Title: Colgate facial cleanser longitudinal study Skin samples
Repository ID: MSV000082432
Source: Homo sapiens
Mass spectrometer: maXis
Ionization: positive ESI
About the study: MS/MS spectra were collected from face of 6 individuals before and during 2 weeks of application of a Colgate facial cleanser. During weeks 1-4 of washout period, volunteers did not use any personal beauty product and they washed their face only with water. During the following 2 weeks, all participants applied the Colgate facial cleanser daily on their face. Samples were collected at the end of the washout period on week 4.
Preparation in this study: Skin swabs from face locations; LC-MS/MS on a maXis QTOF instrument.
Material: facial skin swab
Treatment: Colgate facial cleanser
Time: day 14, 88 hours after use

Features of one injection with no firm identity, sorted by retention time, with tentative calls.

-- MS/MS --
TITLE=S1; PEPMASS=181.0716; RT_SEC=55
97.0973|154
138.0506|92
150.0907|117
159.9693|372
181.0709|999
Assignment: Composition C7H9N4O2+; not identified further. A better scan would help confirm this.

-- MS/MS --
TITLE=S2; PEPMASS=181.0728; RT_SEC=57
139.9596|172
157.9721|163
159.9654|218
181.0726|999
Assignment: Best ion formula, uncertain: C7H9N4O2+. A better scan would help confirm this.

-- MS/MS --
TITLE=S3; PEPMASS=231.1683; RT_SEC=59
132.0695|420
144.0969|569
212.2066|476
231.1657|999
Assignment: Best ion formula, uncertain: C11H23N2O3+. A better scan would help confirm this.

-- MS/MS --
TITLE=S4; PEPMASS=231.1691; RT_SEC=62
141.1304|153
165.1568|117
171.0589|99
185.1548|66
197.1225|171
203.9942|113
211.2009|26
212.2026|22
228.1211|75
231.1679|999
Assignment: Best ion formula, uncertain: C11H23N2O3+. A better scan would help confirm this.

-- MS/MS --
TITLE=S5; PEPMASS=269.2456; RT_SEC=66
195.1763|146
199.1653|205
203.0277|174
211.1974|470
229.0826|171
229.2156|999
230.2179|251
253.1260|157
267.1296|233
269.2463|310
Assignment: Composition C17H33O2+; not identified further. A better scan would help confirm this.

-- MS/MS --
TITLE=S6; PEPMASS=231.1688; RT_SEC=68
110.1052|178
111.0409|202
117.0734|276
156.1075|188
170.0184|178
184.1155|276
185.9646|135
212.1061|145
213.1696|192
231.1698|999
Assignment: Best ion formula, uncertain: C11H23N2O3+. A better scan would help confirm this.

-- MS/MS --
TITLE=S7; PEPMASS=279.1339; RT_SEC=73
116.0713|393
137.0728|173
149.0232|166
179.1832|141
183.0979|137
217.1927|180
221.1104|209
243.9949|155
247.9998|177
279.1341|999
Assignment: Best ion formula, uncertain: C14H19N2O4+. A better scan would help confirm this.

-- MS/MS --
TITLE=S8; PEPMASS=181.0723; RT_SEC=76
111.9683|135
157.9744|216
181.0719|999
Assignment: Best ion formula, uncertain: C7H9N4O2+. A better scan would help confirm this.

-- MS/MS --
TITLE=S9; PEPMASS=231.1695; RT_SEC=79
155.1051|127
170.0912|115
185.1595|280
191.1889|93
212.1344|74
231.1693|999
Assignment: Composition C11H23N2O3+; not identified further. A better scan would help confirm this.

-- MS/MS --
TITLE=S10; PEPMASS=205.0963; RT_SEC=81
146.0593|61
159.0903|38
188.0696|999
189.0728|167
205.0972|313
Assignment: Losses from the precursor: NH3 to 188.0696. Fragment formulas: 188.0696 C11H10NO2+, 146.0593 C9H8NO+. Likely Tryptophan, NC(Cc1c[nH]c2ccccc12)C(=O)O (C11H12N2O2, [M+H]+).
Possible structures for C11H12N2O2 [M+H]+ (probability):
  Tryptophan, NC(Cc1c[nH]c2ccccc12)C(=O)O: 0.82
  none of these: 0.18

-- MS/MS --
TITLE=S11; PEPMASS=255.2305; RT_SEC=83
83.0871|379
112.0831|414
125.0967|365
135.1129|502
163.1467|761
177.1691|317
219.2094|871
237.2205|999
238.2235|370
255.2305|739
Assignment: Losses from the precursor: H2O to 237.2205, 2 H2O to 219.2094. Assigned ions: 237.2205 C16H29O+, 219.2094 C16H27+, 125.0967 C8H13O+. C16H31O2+; most likely C16H30O2 as [M+H]+. No structure assigned. Some main peaks are unassigned, so the spectrum may be mixed.

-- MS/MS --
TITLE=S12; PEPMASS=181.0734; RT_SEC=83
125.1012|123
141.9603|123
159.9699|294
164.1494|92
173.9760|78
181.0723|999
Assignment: Best ion formula, uncertain: C10H10N2Na+. This ion alone may not settle the call.

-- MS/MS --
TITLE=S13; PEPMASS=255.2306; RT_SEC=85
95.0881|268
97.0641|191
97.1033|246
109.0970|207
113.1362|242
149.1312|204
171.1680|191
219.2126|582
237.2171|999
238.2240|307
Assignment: Composition C16H31O2+; not identified further. A better scan would help confirm this. Some main peaks are unassigned, so the spectrum may be mixed.

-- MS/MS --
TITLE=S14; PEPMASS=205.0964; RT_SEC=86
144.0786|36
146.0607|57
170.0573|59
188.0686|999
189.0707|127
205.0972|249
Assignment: Losses from the precursor: NH3 to 188.0686. Main product ions: 188.0686 C11H10NO2+, 146.0607 C9H8NO+. Likely Tryptophan, NC(Cc1c[nH]c2ccccc12)C(=O)O (C11H12N2O2, [M+H]+).
Possible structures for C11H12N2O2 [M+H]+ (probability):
  Tryptophan, NC(Cc1c[nH]c2ccccc12)C(=O)O: 0.82
  none of these: 0.18

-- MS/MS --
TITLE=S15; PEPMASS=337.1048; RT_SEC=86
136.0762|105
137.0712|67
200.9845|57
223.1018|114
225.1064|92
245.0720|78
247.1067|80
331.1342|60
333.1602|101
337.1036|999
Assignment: Best ion formula, uncertain: C18H18NaO5+. This ion alone may not settle the call.

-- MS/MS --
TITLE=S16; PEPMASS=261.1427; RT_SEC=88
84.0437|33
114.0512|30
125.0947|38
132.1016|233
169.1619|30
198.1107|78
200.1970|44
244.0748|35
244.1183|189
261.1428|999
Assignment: Main product ions: 244.1183 C11H18NO5+, 198.1107 C10H16NO3+, 132.1016 C6H14NO2+, 125.0947 C8H13O+. [M+H]+ of C11H20N2O5; a weak lead is gamma-Glutamylleucine, CC(C)CC(NC(=O)CCC(N)C(=O)O)C(=O)O or something close to it. Class: Carboxylic acids and derivatives.
Possible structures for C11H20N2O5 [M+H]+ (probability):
  gamma-Glu-Ile, CCC(C)C(NC(=O)CCC(N)C(=O)O)C(=O)O: 0.30
  gamma-Glutamylleucine, CC(C)CC(NC(=O)CCC(N)C(=O)O)C(=O)O: 0.30
  2-[[(4S)-4-amino-4-carboxybutanoyl]amino]hexanoic acid, CCCCC(NC(=O)CCC(N)C(=O)O)C(=O)O: 0.08
  none of these: 0.32

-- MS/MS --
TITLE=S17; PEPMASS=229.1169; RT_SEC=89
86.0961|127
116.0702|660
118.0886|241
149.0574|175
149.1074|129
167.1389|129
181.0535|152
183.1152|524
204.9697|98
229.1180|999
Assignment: Composition C10H17N2O4+; not identified further. A better scan would help confirm this.

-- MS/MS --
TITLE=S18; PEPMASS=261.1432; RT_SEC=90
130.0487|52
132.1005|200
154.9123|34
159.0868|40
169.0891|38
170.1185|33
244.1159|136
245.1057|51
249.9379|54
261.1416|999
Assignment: Losses from the precursor: NH3 to 244.1159, C5H7NO3 to 132.1005. Fragments: 244.1159 C11H18NO5+, 132.1005 C6H14NO2+, 130.0487 C5H8NO3+. [M+H]+ of C11H20N2O5; a weak lead is gamma-Glutamylleucine, CC(C)CC(NC(=O)CCC(N)C(=O)O)C(=O)O or something close to it.
Possible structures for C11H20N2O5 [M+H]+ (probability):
  gamma-Glutamylleucine, CC(C)CC(NC(=O)CCC(N)C(=O)O)C(=O)O: 0.61
  gamma-Glu-Ile, CCC(C)C(NC(=O)CCC(N)C(=O)O)C(=O)O: 0.09
  none of these: 0.30

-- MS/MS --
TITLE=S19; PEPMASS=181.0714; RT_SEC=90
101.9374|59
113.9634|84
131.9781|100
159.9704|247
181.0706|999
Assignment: Best ion formula, uncertain: C7H9N4O2+.

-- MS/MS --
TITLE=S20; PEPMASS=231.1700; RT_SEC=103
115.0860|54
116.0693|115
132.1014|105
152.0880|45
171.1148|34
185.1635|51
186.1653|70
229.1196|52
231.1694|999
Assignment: Losses from the precursor: CH2O2 to 185.1635. Main product ions: 132.1014 C6H14NO2+, 116.0693 C5H10NO2+. C11H23N2O3+; most likely C11H22N2O3 as [M+H]+. No structure assigned.
Possible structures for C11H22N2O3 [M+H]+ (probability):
  Valylleucine, CC(C)CC(NC(=O)C(N)C(C)C)C(=O)O: 0.07
  2-amino-5-(hexanoylamino)pentanoic acid, CCCCCC(=O)NCCCC(N)C(=O)O (in silico): 0.03
  none of these: 0.90

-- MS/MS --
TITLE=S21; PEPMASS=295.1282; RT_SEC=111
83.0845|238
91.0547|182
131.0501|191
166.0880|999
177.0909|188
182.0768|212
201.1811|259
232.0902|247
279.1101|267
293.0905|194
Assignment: Fragments with one fitting formula: 91.0547 C7H7+, 83.0845 C6H11+.

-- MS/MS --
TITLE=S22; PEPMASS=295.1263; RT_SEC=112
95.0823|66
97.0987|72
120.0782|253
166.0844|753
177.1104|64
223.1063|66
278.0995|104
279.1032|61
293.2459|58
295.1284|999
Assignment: Losses from the precursor: NH3 to 278.0995, C5H7NO3 to 166.0844. Fragment formulas: 278.0995 C14H16NO5+, 223.1063 C11H15N2O3+, 166.0844 C9H12NO2+. Tentatively Glutamylphenylalanine, NC(CCC(=O)NC(Cc1ccccc1)C(=O)O)C(=O)O (C14H18N2O5, [M+H]+).
Possible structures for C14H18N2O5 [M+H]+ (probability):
  Glutamylphenylalanine, NC(CCC(=O)NC(Cc1ccccc1)C(=O)O)C(=O)O: 0.56
  none of these: 0.44

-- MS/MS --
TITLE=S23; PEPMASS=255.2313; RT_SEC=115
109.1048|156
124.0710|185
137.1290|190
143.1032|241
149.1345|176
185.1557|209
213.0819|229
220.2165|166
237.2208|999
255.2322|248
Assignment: Losses from the precursor: H2O to 237.2208. C16H31O2+; most likely C16H30O2 as [M+H]+. No structure assigned. Some main peaks are unassigned, so the spectrum may be mixed.

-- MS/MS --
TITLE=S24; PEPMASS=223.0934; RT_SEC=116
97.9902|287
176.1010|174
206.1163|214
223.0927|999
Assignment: Best ion formula, uncertain: C10H16NaO4+. A better scan would help confirm this.

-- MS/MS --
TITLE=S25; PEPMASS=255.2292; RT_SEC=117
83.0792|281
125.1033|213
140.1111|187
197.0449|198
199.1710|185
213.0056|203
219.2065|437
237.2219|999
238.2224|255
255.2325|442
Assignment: Losses from the precursor: 2 H2O to 219.2065. Composition C16H31O2+; not identified further. A better scan would help confirm this.

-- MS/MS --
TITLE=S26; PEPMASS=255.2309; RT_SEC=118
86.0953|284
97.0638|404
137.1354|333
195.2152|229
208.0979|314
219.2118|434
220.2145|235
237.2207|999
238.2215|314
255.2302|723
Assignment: Losses from the precursor: H2O to 237.2207.

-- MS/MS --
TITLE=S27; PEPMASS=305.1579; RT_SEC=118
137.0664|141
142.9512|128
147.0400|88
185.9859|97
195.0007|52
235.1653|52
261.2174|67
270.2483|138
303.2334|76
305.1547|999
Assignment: Best ion formula, uncertain: C12H26NaO7+. This ion alone may not settle the call.

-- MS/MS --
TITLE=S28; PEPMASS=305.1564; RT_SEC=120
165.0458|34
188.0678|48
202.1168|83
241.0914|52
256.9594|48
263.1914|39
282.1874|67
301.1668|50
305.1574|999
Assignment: Best ion formula, uncertain: C12H26NaO7+. This ion alone may not settle the call.

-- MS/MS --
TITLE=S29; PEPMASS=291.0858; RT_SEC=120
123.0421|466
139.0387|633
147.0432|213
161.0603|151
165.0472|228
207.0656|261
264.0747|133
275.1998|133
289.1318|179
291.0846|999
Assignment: [M+H]+ of C15H14O6; a weak lead is epicatechin, Oc1cc(O)c2c(c1)OC(c1ccc(O)c(O)c1)C(O)C2 or something close to it.

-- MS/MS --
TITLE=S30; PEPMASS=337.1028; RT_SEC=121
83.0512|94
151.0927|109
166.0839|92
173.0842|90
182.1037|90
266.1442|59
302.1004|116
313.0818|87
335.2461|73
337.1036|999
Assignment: Best ion formula, uncertain: C18H18NaO5+. This ion alone may not settle the call.

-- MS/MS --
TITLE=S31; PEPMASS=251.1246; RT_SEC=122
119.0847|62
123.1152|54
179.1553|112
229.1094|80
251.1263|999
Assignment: Best ion formula, uncertain: C12H20NaO4+.

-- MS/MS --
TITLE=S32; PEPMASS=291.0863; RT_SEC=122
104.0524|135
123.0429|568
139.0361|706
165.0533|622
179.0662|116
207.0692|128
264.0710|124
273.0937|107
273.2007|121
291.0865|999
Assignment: Composition C15H15O6+; not identified further. A better scan would help confirm this.

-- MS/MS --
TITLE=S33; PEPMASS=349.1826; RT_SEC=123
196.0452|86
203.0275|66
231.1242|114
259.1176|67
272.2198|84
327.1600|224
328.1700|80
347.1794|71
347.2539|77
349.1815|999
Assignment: Best ion formula, uncertain: C18H23F2N4O+. A better scan would help confirm this.

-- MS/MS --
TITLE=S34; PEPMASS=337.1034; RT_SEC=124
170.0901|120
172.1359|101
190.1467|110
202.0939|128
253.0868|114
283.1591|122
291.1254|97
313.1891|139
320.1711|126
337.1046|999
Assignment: Composition C18H18NaO5+; not identified further. This ion alone may not settle the call.
